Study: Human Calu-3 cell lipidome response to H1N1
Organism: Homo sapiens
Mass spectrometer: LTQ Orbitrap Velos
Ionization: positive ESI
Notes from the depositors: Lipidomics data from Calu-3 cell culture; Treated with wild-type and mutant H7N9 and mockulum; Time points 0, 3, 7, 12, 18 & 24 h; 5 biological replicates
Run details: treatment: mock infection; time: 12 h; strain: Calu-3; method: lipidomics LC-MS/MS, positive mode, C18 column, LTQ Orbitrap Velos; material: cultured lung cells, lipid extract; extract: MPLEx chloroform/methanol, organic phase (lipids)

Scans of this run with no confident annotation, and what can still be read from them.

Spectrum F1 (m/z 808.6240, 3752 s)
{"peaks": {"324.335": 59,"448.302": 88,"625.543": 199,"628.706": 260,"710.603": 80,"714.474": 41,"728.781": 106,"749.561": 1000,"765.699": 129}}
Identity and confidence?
Ion formula probably C47H87NO7P+. This scan alone may not settle the call. Much of the strong signal is not assigned to this ion.

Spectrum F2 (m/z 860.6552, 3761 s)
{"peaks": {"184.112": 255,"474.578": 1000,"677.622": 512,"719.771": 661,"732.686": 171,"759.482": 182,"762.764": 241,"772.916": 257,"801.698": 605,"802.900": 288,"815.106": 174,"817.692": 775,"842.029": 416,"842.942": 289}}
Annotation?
Ion formula probably C51H91NO7P+. This scan alone may not settle the call.

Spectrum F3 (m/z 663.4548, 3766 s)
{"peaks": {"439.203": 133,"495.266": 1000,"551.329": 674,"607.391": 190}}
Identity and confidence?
[M+H]+ of C42H63O4P, probably Tris(2,4-di-tert-butylphenyl)phosphate, CC(C)(C)c1ccc(OP(=O)(Oc2ccc(C(C)(C)C)cc2C(C)(C)C)Oc2ccc(C(C)(C)C)cc2C(C)(C)C)c(C(C)(C)C)c1.
Peak assignments: 439.203 = C26H32O4P+; 495.266 = C30H40O4P+; 551.329 = C34H48O4P+; 607.391 = C38H56O4P+
Chance of each structure for C42H63O4P [M+H]+: Tris(2,4-di-tert-butylphenyl)phosphate, CC(C)(C)c1ccc(OP(=O)(Oc2ccc(C(C)(C)C)cc2C(C)(C)C)Oc2ccc(C(C)(C)C)cc2C(C)(C)C)c(C(C)(C)C)c1, p=0.80; tris(3,5-ditert-butylphenyl) phosphate, CC(C)(C)c1cc(OP(=O)(Oc2cc(C(C)(C)C)cc(C(C)(C)C)c2)Oc2cc(C(C)(C)C)cc(C(C)(C)C)c2)cc(C(C)(C)C)c1, p=0.04; not listed, p=0.16

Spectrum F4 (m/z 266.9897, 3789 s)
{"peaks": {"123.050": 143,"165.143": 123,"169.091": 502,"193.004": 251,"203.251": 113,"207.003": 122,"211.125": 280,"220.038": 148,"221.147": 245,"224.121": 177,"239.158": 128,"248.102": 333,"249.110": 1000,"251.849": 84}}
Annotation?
Reads as inorganic or metal-containing ion. This scan alone may not settle the call.

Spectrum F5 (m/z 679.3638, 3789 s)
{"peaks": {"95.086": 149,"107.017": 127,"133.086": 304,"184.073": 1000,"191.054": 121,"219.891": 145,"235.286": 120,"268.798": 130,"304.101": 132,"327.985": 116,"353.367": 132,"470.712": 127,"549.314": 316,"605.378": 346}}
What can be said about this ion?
Fragments with one fitting formula: 133.086 C6H13O3+, 95.086 C7H11+. Often a marker: 133.086 (polyethylene glycol unit); isomers are possible. No formula scored well. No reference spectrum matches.

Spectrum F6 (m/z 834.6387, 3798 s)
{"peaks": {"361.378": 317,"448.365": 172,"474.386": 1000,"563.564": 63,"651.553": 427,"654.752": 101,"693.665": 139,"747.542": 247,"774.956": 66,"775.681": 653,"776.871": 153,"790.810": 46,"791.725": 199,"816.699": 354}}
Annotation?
A weak lead: PE 44:4, C49H90NO8P, [M+H-H2O]+.

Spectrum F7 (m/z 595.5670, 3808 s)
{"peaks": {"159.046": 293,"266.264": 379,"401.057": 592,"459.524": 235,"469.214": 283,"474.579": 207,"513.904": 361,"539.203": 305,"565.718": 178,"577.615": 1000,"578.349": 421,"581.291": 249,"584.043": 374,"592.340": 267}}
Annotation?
Ion formula probably C38H75O4+.

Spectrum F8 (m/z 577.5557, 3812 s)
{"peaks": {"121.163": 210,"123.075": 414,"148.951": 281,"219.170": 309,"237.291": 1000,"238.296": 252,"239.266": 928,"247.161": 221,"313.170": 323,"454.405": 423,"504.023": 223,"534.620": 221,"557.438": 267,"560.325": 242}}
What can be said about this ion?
Ion formula probably C38H73O3+. Another ion of the same compound would help confirm this.

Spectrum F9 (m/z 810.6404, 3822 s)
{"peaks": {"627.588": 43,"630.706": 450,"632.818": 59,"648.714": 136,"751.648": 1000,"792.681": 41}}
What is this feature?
Ion formula probably C47H89NO7P+. This scan alone may not settle the call.

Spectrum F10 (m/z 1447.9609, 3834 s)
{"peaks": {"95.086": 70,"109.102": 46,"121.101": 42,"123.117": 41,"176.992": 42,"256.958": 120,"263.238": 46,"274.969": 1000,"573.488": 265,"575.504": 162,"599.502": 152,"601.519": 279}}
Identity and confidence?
Ion formula probably C79H142NaO17P2+.
Peak assignments: 95.086 = C7H11+; 109.102 = C8H13+; 121.101 = C9H13+; 123.117 = C9H15+; 176.992 = C3H7NaO5P+; 256.958 = C3H8NaO8P2+; 263.238 = C18H31O+; 274.969 = C3H10NaO9P2+

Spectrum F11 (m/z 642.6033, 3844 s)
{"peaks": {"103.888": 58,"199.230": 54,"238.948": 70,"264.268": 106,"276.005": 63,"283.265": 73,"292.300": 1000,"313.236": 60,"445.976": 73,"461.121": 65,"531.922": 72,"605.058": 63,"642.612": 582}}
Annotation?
Tentative formulas, best first: C39H80NO5+, score 0.64. Assuming C39H80NO5+: main product ions: 292.300 C20H38N+, 264.268 C18H34N+. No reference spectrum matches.

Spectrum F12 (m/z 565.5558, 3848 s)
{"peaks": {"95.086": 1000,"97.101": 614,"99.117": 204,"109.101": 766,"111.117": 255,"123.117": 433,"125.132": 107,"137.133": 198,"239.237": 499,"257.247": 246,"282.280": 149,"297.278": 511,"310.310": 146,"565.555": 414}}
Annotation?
Tentative formulas, best first: C37H73O3+, score 0.70. The first would be C37H72O3 as [M+H]+. Assuming C37H73O3+: peaks explained: 297.278 C19H37O2+, 257.247 C16H33O2+, 239.237 C16H31O+, 137.133 C10H17+, 125.132 C9H17+, 123.117 C9H15+, 111.117 C8H15+, 109.101 C8H13+, 99.117 C7H15+, 97.101 C7H13+, 95.086 C7H11+. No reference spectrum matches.

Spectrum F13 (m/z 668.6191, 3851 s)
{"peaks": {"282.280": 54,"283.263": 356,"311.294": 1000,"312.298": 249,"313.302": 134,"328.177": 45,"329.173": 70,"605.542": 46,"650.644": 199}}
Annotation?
Ion formula probably C41H82NO5+.
Peak assignments: 282.280 = C18H36NO+; 283.263 = C18H35O2+; 311.294 = C20H39O2+

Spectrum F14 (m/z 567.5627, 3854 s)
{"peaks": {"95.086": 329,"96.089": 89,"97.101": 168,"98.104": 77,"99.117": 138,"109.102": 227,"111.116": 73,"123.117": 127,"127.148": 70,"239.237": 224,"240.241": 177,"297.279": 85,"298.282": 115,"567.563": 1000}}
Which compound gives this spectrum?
Fragments with one fitting formula: 127.148 C9H19+, 123.117 C9H15+, 111.116 C8H15+, 109.102 C8H13+, 99.117 C7H15+, 97.101 C7H13+, 95.086 C7H11+. No formula scored well. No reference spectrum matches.

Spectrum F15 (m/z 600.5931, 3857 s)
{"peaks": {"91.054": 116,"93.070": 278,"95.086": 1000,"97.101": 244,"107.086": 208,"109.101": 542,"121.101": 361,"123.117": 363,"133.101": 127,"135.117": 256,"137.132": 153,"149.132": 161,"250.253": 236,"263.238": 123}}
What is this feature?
Tentative formulas, best first: C37H78NO4+, score 0.86. The first would be C37H74O4 as [M+NH4]+. Assuming C37H78NO4+: fragment formulas: 263.238 C18H31O+, 250.253 C17H32N+, 149.132 C11H17+, 137.132 C10H17+, 135.117 C10H15+, 133.101 C10H13+, 123.117 C9H15+, 121.101 C9H13+, 109.101 C8H13+, 107.086 C8H11+, 97.101 C7H13+, 95.086 C7H11+, 93.070 C7H9+, 91.054 C7H7+. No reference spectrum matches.

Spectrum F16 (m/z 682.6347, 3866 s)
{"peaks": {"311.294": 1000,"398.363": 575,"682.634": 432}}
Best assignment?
Likely CCCCCCCCCCCCCCCCCC(=O)OCCN(CCO)CCOC(=O)CCCCCCCCCCCCCCCCC or a close isomer (C42H83NO5, [M+H]+).
Peak assignments: 311.294 = C20H39O2+; 398.363 = C24H48NO3+; 682.634 = precursor
Chance of each structure for C42H83NO5 [M+H]+: CCCCCCCCCCCCCCCCCC(=O)OCCN(CCO)CCOC(=O)CCCCCCCCCCCCCCCCC, p=0.74; not listed, p=0.26

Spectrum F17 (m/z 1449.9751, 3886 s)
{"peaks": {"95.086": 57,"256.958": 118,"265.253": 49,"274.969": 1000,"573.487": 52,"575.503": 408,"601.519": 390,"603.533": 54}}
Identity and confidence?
Ion formula probably C79H144NaO17P2+.
Peak assignments: 95.086 = C7H11+; 256.958 = C3H8NaO8P2+; 265.253 = C18H33O+; 274.969 = C3H10NaO9P2+

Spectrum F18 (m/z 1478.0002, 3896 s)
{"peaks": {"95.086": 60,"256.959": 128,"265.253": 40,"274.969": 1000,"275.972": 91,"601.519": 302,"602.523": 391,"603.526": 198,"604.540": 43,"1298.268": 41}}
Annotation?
A weak lead: CL 72:5, C81H148O17P2, [M+Na]+.
Peak assignments: 95.086 = C7H11+; 256.959 = C3H8NaO8P2+; 265.253 = C18H33O+; 274.969 = C3H10NaO9P2+

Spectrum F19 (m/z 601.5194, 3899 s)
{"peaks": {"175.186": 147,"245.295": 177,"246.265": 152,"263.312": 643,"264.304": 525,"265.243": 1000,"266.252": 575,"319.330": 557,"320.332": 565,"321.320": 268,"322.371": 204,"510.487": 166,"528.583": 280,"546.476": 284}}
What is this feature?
Ion formula probably C39H69O4+. This scan alone may not settle the call. Much of the strong signal is not assigned to this ion.

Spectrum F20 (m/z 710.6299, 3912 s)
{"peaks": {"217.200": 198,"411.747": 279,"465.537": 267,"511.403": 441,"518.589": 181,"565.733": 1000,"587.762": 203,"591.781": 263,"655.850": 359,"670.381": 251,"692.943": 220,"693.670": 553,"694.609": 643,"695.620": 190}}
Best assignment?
Ion formula C43H84NO6+; adduct and structure open. This scan alone may not settle the call.

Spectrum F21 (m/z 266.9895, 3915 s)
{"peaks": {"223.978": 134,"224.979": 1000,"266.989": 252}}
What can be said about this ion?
Reads as inorganic or metal-containing ion.

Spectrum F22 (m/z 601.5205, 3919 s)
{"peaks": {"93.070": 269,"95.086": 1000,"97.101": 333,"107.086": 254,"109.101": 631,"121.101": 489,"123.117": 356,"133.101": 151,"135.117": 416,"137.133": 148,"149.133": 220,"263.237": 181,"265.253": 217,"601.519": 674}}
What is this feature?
Likely formula C39H70O5 ([M+H-H2O]+, ion C39H69O4+).
Peak assignments: 93.070 = C7H9+; 95.086 = C7H11+; 97.101 = C7H13+; 107.086 = C8H11+; 109.101 = C8H13+; 121.101 = C9H13+; 123.117 = C9H15+; 133.101 = C10H13+; 135.117 = C10H15+; 137.133 = C10H17+; 149.133 = C11H17+; 263.237 = C18H31O+; 265.253 = C18H33O+; 601.519 = precursor

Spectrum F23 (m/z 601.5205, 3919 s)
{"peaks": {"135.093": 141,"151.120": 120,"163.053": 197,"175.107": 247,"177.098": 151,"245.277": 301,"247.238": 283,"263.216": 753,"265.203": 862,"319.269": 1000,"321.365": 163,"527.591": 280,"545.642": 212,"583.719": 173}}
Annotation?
Ion formula probably C39H69O4+. This scan alone may not settle the call.

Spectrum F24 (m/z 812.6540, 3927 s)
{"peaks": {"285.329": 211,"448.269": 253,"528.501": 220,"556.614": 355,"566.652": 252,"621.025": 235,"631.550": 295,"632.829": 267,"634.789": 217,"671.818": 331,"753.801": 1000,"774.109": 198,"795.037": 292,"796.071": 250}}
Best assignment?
Ion formula probably C47H91NO7P+.

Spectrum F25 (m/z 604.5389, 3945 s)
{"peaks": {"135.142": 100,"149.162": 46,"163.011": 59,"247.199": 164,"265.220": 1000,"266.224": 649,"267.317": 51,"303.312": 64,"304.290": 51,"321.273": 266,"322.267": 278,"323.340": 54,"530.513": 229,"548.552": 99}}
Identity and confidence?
Ion formula probably C39H71O4+. The selected precursor is its M+1 isotope peak.

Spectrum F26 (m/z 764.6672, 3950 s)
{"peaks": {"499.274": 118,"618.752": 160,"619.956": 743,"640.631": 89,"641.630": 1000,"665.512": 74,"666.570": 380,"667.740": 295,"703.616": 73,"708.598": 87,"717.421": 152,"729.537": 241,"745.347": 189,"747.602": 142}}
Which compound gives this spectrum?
Ion formula probably C47H88NO6+. The selected precursor is its M+2 isotope peak.

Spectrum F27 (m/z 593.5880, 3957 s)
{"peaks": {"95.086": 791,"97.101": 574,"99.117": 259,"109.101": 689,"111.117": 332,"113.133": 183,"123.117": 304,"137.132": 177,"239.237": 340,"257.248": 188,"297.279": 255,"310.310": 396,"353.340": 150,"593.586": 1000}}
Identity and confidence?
Tentative formulas, best first: C39H77O3+, score 0.79. The first would be C39H76O3 as [M+H]+. Assuming C39H77O3+: fragment formulas: 353.340 C23H45O2+, 297.279 C19H37O2+, 257.248 C16H33O2+, 239.237 C16H31O+, 137.132 C10H17+, 123.117 C9H15+, 113.133 C8H17+, 111.117 C8H15+, 109.101 C8H13+, 99.117 C7H15+, 97.101 C7H13+, 95.086 C7H11+. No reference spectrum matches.

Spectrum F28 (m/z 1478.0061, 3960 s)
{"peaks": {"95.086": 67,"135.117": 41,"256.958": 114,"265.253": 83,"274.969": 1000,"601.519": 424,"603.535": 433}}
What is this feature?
A weak lead: CL 72:5, C81H148O17P2, [M+Na]+.
Peak assignments: 95.086 = C7H11+; 135.117 = C10H15+; 256.958 = C3H8NaO8P2+; 265.253 = C18H33O+; 274.969 = C3H10NaO9P2+

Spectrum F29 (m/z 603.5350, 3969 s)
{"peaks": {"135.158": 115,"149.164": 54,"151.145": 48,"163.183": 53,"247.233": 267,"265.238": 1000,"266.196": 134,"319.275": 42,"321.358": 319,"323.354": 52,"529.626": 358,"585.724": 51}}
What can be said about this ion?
Ion formula probably C39H71O4+.
